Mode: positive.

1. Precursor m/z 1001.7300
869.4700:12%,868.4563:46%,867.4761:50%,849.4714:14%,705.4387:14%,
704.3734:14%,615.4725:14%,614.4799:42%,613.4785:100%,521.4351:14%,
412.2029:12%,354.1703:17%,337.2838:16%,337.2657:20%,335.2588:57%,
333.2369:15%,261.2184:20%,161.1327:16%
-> Ion C60H97N4O8+, likely [2M+H]+ of C30H48N2O4; structure open. Another ion of the same compound would help confirm this. Observed at 6.3 min.
Peak formulas, by exact mass: m/z 161.1327 C12H17+; m/z 261.2184 C13H29N2O3+; m/z 335.2588 C21H35O3+; m/z 337.2657 C23H33N2+; m/z 354.1703 C21H24NO4+; m/z 412.2029 C26H26N3O2+; m/z 613.4785 C34H65N2O7+; m/z 705.4387 C43H61O8+

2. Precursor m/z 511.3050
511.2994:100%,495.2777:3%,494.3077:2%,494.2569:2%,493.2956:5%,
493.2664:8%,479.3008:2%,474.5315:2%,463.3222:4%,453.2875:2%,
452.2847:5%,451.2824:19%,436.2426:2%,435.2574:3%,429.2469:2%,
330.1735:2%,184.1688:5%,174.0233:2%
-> Losses from the precursor: H2O to 493.2956, C2H4O2 to 451.2824. Formula: undetermined. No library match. Observed at 6.3 min.

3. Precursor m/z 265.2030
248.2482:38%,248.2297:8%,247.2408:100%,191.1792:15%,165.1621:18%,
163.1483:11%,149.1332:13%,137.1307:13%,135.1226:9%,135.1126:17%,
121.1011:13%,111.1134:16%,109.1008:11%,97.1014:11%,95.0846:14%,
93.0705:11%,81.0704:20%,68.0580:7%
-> Formula: undetermined. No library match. Observed at 6.9 min.

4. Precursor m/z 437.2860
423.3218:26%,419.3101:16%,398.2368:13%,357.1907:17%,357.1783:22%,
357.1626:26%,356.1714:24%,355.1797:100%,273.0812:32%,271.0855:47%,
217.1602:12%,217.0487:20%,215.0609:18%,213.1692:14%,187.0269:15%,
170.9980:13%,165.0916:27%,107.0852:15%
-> Fragments with one fitting formula: 107.0852 C8H11+. Formula: undetermined. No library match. Observed at 6.4 min.

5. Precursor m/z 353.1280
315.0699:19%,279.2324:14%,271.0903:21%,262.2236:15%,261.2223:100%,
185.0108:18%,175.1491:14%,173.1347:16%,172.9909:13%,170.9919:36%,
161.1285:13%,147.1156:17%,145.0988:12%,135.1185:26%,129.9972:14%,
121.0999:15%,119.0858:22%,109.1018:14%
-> Fragments with one fitting formula: 119.0858 C9H11+, 109.1018 C8H13+. Formula: undetermined. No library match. Observed at 6.4 min.

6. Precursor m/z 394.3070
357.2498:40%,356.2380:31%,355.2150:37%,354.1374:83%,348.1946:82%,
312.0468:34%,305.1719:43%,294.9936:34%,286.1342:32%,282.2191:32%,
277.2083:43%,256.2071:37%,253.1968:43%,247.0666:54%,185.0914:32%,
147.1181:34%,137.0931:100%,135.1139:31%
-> Ion formula probably C22H40N3O3+. Observed at 6.9 min.

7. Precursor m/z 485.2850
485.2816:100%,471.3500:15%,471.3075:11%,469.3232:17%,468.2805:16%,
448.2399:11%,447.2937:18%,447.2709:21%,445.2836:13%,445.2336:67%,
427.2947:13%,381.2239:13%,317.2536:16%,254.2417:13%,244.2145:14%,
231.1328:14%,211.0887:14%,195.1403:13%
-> Formula: undetermined. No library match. Observed at 6.4 min.

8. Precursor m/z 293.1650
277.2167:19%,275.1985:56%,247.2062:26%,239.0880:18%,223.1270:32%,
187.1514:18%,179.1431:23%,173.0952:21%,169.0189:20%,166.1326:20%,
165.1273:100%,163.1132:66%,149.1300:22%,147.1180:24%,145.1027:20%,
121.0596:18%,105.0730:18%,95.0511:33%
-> Formula: undetermined. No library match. Observed at 6.4 min.

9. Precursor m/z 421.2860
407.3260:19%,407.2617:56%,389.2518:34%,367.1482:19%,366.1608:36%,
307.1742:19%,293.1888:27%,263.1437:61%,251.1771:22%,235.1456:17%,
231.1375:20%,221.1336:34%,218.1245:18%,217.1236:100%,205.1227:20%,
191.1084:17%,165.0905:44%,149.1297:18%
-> Ion formula probably C27H37N2O2+. Observed at 6.3 min.

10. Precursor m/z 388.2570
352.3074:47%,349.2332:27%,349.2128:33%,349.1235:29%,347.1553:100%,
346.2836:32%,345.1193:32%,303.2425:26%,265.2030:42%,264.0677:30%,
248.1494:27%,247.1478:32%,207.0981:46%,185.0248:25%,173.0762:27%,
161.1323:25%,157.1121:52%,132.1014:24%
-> Fragments with one fitting formula: 161.1323 C12H17+. Formula: undetermined. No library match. Observed at 6.9 min.

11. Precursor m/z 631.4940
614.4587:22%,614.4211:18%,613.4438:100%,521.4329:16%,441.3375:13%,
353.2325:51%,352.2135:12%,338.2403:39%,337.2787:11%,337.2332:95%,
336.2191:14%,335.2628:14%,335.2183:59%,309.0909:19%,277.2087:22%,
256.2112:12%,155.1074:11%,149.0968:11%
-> Ion formula probably C39H67O6+. The call may need more than this one scan. Observed at 6.7 min.

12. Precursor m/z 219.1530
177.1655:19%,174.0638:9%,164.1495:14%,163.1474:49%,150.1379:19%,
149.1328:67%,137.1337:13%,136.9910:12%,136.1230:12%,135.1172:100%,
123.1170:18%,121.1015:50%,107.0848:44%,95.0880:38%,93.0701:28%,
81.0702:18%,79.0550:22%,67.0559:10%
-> Formula: undetermined. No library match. Observed at 6.5 min.

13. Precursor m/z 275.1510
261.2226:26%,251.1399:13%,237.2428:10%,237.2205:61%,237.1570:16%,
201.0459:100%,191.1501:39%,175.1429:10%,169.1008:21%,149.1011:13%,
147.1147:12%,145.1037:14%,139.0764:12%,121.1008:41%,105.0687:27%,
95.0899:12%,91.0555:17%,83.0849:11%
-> Fragments with one fitting formula: 169.1008 C13H13+, 139.0764 C8H11O2+, 121.1008 C9H13+. Formula: undetermined. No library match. Observed at 6.5 min.

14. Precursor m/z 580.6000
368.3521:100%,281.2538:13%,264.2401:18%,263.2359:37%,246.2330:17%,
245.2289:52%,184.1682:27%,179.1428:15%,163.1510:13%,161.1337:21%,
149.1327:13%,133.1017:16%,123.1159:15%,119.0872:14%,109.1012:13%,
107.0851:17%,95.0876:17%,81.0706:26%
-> Fragments with one fitting formula: 149.1327 C11H17+, 133.1017 C10H13+, 109.1012 C8H13+, 107.0851 C8H11+, 81.0706 C6H9+. Formula: undetermined. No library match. Observed at 6.5 min.

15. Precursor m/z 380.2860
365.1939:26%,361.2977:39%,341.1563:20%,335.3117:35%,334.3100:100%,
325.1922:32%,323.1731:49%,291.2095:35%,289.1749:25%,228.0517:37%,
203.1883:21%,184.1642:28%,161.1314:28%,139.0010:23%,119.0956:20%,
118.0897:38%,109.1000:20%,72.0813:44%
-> Fragments with one fitting formula: 72.0813 C4H10N+. Formula: undetermined. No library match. Observed at 6.7 min.

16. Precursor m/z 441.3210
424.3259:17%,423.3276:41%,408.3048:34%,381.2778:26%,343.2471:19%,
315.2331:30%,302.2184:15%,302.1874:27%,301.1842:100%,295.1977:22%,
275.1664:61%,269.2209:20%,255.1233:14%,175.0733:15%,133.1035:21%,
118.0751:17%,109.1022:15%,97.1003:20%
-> Formula: undetermined. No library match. Observed at 6.7 min.

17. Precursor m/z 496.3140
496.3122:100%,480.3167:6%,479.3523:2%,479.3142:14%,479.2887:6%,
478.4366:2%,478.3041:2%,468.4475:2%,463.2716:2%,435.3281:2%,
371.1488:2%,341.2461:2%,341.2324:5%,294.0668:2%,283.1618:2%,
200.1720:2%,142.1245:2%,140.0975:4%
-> Losses from the precursor: NH3 to 479.2887, H2O to 478.3041. Formula: undetermined. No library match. Observed at 6.7 min.

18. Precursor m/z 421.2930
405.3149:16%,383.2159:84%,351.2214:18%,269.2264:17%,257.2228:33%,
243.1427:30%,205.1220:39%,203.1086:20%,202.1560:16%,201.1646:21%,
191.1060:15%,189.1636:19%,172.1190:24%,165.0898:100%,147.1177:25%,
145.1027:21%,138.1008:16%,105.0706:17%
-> Fragments with one fitting formula: 172.1190 C6H14N5O+, 147.1177 C11H15+, 105.0706 C8H9+. Formula: undetermined. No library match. Observed at 7.0 min.

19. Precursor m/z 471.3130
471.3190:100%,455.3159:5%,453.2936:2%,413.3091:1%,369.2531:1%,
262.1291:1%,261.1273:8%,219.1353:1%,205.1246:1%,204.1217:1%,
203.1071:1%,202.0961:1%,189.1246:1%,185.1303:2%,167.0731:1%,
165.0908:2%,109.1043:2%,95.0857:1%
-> Fragments with one fitting formula: 95.0857 C7H11+. Formula: undetermined. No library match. Observed at 6.6 min.

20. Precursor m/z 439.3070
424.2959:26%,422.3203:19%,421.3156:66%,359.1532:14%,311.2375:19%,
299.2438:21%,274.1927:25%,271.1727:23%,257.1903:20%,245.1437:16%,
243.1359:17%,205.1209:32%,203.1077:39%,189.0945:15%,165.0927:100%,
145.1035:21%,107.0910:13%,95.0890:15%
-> Formula: undetermined. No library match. Observed at 6.6 min.

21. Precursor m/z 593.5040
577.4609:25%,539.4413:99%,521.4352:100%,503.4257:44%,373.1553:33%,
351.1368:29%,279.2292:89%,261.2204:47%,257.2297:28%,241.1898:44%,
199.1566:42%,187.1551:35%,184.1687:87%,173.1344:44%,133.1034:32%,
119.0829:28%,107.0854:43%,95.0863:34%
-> Fragments with one fitting formula: 107.0854 C8H11+, 95.0863 C7H11+. Formula: undetermined. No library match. Observed at 6.3 min.

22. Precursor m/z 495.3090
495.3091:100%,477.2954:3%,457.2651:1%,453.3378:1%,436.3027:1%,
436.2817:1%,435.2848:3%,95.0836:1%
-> Candidate ion formulas, none certain: C26H43N2O7+ (score 0.16, explains 55%). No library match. Observed at 6.8 min.

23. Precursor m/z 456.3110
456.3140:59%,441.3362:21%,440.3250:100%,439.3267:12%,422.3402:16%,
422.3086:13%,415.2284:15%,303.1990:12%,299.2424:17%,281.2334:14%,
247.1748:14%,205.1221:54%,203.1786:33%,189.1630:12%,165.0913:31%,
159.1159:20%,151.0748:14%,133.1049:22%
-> Ion formula probably C28H42NO4+. Observed at 6.6 min.

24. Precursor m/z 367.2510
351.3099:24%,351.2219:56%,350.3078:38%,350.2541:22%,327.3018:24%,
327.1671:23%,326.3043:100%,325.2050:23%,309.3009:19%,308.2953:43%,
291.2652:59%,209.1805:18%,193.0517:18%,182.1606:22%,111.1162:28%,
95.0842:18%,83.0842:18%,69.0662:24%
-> Losses from the precursor: C3H6 to 325.2050. Formula: undetermined. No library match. Observed at 6.9 min.

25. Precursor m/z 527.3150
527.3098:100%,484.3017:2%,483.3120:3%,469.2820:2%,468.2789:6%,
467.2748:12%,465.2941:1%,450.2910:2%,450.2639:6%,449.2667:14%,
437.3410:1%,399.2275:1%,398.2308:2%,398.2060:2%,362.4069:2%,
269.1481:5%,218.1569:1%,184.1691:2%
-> Losses from the precursor: C6H6 to 449.2667. Formula: undetermined. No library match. Observed at 6.4 min.

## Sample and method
Organism: Lecanicillium psalliotae
Acquired on: Xevo TQ MS
Medium: oats
Strain: H35
Title: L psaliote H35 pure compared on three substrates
